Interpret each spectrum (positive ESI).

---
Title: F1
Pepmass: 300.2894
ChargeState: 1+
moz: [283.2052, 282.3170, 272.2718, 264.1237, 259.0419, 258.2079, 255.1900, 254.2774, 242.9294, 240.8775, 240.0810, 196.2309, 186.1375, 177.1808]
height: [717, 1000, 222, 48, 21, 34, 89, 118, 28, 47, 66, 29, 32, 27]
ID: Ion formula probably C18H38NO2+. Some main peaks are unassigned, so the spectrum may be mixed. Retention 1447 s.

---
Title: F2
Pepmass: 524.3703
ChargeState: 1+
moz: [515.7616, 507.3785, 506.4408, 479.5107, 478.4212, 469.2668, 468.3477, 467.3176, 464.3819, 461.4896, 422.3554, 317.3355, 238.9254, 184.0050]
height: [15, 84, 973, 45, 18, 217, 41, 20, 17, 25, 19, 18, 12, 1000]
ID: Ion formula C26H55NO7P+; adduct and structure open. A better scan would help confirm this. Some main peaks are unassigned, so the spectrum may be mixed. Retention 1449 s.

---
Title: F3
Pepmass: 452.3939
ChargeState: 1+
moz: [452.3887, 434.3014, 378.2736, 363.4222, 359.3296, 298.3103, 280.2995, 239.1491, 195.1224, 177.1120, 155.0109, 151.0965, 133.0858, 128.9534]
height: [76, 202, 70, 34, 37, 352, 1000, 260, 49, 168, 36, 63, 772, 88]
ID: Ion formula probably C24H54NO6+. Retention 1449 s.

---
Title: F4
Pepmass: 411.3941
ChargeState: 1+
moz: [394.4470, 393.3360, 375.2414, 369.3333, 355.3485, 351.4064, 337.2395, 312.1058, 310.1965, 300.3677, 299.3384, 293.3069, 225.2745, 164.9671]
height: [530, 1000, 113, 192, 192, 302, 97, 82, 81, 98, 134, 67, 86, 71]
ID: Ion formula probably C25H51N2O2+. A better scan would help confirm this. Some main peaks are unassigned, so the spectrum may be mixed. Retention 1453 s.

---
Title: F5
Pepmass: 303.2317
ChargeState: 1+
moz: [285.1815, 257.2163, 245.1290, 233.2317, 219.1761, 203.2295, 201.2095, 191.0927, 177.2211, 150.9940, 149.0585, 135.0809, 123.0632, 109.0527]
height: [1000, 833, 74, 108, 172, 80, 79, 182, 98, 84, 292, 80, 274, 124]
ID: Ion formula C20H31O2+; adduct and structure open. A better scan would help confirm this. Some main peaks are unassigned, so the spectrum may be mixed. Retention 1455 s.

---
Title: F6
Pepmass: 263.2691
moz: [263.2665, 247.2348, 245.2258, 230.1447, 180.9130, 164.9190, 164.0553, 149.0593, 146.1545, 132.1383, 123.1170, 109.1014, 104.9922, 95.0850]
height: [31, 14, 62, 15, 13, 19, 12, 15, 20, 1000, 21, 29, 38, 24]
label: ["C14H35N2O2+ precursor", null, null, null, null, null, null, null, null, "C7H18NO+", null, null, null, null]
ID: Ion formula probably C14H35N2O2+. Retention 1457 s.

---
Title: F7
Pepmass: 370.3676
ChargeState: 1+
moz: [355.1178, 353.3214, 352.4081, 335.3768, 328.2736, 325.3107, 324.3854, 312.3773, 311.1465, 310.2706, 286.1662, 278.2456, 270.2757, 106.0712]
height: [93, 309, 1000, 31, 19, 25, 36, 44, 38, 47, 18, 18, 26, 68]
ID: Ion formula probably C23H48NO2+. Some main peaks are unassigned, so the spectrum may be mixed. Retention 1465 s.

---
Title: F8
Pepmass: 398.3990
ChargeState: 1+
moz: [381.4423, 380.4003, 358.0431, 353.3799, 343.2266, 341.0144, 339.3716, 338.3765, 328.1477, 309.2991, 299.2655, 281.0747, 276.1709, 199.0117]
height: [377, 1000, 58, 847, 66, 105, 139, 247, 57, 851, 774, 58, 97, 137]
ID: Ion formula probably C25H52NO2+. Some main peaks are unassigned, so the spectrum may be mixed. Retention 1468 s.

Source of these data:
Source: Homo sapiens
MS platform: LTQ Orbitrap Velos
Run details: treatment: icMERS-CoV infection; time: 48 h; method: lipidomics LC-MS/MS, positive mode, HSS T3, LTQ Orbitrap Velos; material: primary lung fibroblasts
Project: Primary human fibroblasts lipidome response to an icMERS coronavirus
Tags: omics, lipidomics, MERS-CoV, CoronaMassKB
